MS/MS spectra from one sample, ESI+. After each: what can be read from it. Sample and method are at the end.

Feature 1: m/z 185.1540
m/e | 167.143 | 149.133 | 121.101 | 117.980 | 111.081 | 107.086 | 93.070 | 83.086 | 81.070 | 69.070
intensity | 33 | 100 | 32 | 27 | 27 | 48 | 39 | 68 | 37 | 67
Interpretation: Likely delta-Undecalactone, CCCCCCC1CCCC(=O)O1 or a close isomer (C11H20O2, [M+H]+). Confidence 0.78. Eluted at 236 s.
Annotated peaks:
  69.070: C5H9+
  81.070: C6H9+
  83.086: C6H11+
  93.070: C7H9+
  107.086: C8H11+
  111.081: C7H11O+
  121.101: C9H13+
  149.133: C11H17+
  167.143: C11H19O+
Candidates, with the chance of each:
  delta-Undecalactone, CCCCCCC1CCCC(=O)O1 as [M+H]+ 0.30
  11-hydroxyundecanoic acid, O=C(O)CCCCCCCCCCO as [M+H-H2O]+ 0.06
  CCCCCCC1(C)CCC(=O)O1 as [M+H]+ 0.04
  something else 0.60

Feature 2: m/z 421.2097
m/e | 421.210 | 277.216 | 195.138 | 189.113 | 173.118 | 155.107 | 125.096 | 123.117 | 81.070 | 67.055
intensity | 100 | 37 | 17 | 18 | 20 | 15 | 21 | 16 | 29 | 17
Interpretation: C23H30N2NaO4+; most likely C23H30N2O4 as [M+Na]+. No structure assigned. This ion alone may not settle the call. Confidence 0.79. Eluted at 229 s.
Annotated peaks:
  67.055: C5H7+
  81.070: C6H9+
  123.117: C9H15+
  125.096: C8H13O+
  155.107: C9H15O2+
  173.118: C9H17O3+
  189.113: C9H17O4+
  195.138: C12H19O2+
  421.210: precursor

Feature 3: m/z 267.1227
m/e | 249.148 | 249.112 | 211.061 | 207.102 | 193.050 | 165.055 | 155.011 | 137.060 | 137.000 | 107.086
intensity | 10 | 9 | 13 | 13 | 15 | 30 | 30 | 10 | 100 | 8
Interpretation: C14H19O5+; most likely C14H18O5 as [M+H]+. No structure assigned. Much of the strong signal is not assigned to this ion. Eluted at 229 s.

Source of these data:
Organism or sample type: Homo sapiens
Acquired on: Q Exactive
Study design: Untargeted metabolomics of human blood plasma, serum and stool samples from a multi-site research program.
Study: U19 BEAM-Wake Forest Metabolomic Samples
Tags: Serum, Plasma, Fecal
